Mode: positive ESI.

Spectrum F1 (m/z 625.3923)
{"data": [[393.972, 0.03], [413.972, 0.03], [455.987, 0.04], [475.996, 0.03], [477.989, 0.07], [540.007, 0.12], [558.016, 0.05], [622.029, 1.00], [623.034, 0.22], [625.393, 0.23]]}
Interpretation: Composition C32H58NaO10+; not identified further. This ion alone may not settle the call. Some main peaks are unassigned, so the spectrum may be mixed. Retention time: 11.0 min.

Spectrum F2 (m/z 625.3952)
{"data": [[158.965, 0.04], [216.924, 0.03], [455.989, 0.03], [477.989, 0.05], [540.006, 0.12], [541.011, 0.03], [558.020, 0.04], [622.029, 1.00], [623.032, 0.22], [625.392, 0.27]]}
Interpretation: Tentative composition C34H57O10+. This spectrum alone may not be enough to confirm it. Some main peaks are unassigned, so the spectrum may be mixed. Retention time: 11.2 min.

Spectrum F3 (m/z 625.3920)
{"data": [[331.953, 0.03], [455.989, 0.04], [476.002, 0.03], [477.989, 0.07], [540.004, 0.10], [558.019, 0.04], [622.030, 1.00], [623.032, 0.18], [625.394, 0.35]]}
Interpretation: Tentative composition C32H58NaO10+. This ion alone may not settle the call. Some main peaks are unassigned, so the spectrum may be mixed. Retention time: 11.9 min.

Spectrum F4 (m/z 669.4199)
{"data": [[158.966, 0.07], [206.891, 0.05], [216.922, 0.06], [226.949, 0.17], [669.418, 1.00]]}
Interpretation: Tentative composition C34H62NaO11+. This ion alone may not settle the call. Retention time: 11.3 min.

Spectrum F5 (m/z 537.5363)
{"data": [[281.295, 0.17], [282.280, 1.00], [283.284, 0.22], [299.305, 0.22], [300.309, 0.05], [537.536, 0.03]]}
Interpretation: Composition C34H69N2O2+; not identified further. A better scan would help confirm this. Retention time: 11.3 min.

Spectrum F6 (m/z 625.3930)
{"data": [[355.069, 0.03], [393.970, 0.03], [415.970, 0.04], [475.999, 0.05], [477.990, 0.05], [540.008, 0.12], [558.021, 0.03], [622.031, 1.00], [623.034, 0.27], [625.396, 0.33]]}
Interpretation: Composition C32H58NaO10+; not identified further. This ion alone may not settle the call. Some main peaks are unassigned, so the spectrum may be mixed. Retention time: 11.4 min.

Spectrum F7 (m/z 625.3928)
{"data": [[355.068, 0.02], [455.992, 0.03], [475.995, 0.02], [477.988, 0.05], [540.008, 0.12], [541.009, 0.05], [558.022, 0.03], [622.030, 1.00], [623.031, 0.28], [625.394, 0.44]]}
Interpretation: Tentative composition C32H58NaO10+. This ion alone may not settle the call. Some main peaks are unassigned, so the spectrum may be mixed. Retention time: 11.7 min.

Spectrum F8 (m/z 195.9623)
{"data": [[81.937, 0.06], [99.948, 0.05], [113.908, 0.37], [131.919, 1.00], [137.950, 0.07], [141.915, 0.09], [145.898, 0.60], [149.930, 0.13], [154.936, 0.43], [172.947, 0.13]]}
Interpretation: Likely inorganic or metal-containing ion. Retention time: 12.3 min.

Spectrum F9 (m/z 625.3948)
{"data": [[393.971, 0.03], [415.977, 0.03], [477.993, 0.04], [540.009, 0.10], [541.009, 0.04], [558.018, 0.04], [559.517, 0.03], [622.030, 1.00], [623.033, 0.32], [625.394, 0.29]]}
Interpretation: Tentative composition C34H57O10+. This spectrum alone may not be enough to confirm it. Some main peaks are unassigned, so the spectrum may be mixed. Retention time: 11.4 min.

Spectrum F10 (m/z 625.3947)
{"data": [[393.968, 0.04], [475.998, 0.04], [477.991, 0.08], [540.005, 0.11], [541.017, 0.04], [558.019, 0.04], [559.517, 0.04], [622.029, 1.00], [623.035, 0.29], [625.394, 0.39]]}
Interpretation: Tentative composition C32H58NaO10+. This ion alone may not settle the call. Some main peaks are unassigned, so the spectrum may be mixed. Retention time: 11.4 min.

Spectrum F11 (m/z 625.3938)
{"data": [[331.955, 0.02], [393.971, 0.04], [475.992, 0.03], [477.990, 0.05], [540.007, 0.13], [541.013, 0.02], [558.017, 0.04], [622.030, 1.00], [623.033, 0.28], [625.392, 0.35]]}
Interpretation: Tentative composition C32H58NaO10+. This ion alone may not settle the call. Some main peaks are unassigned, so the spectrum may be mixed. Retention time: 11.5 min.

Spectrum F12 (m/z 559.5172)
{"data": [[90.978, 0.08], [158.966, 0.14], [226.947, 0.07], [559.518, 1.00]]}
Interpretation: Likely inorganic or metal-containing ion. A better scan would help confirm this. Retention time: 11.9 min.

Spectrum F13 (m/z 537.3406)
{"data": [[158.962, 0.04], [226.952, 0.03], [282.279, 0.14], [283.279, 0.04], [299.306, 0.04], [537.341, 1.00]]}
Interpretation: Tentative composition C28H50NaO8+. This ion alone may not settle the call. Retention time: 11.8 min.

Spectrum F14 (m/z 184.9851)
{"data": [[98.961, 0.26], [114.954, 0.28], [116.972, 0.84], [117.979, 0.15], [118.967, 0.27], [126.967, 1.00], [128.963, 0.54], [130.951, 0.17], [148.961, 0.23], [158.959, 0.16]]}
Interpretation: Likely inorganic or metal-containing ion. Retention time: 12.2 min.

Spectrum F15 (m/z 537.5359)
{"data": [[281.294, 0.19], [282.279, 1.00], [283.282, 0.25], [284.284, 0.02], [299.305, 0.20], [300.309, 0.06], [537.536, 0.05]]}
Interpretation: Tentatively N-[2-(hexadecanoylamino)ethyl]hexadecanamide, CCCCCCCCCCCCCCCC(=O)NCCNC(=O)CCCCCCCCCCCCCCC or a related isomer (C34H68N2O2, [M+H]+). Class: Fatty Acyls. Retention time: 11.3 min.
Chance of each structure for C34H68N2O2 [M+H]+: 68% N-[2-(hexadecanoylamino)ethyl]hexadecanamide, CCCCCCCCCCCCCCCC(=O)NCCNC(=O)CCCCCCCCCCCCCCC; 32% not listed
Peak formulas, by exact mass: 281.294 C18H37N2+; 282.279 C18H36NO+; 299.305 C18H39N2O+; 537.536 precursor

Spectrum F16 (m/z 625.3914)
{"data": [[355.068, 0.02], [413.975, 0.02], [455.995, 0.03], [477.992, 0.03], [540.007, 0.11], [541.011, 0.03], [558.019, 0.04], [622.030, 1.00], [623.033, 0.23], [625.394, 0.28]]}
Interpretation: Tentative composition C32H58NaO10+. This ion alone may not settle the call. Some main peaks are unassigned, so the spectrum may be mixed. Retention time: 11.4 min.

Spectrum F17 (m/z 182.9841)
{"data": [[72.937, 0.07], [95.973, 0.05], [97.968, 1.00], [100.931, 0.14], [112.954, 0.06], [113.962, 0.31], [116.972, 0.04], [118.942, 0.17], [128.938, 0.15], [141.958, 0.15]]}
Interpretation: Likely inorganic or metal-containing ion. Retention time: 12.3 min.

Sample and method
Sample origin: Homo sapiens
Instrument: maXis
Preparation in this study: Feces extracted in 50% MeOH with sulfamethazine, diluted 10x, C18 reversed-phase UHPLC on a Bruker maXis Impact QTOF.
Run details: method: C18 RP-UHPLC, Bruker maXis Impact; clinical group: HIV infection with opioid and methamphetamine addiction; treatment: with buffer; material: feces; extract: 50% methanol
Title: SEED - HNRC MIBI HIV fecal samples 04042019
